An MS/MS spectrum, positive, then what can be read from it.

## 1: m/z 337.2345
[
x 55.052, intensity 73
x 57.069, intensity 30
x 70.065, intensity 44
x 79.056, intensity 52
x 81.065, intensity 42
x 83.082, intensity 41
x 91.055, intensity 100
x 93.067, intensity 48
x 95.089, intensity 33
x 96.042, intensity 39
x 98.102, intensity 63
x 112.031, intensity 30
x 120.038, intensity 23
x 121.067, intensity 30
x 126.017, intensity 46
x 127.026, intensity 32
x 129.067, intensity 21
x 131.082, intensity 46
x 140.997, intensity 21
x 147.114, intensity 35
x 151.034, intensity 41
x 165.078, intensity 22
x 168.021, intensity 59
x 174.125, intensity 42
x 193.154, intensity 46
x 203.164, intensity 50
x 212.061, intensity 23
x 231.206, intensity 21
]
By mass alone: 79.056 C6H7+, 70.065 C4H8N+, 57.069 C4H9+. RT = 190 s

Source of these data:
Source given for the study: Marine sponges, algae and tunicates
Study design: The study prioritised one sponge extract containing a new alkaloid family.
Sample: extract: n-BuOH partition of EtOH extract; material: marine sponge n-BuOH extract; method: UPLC-QTOF MS/MS, Agilent 6545
Data set: Marine Specimens Lab
Repository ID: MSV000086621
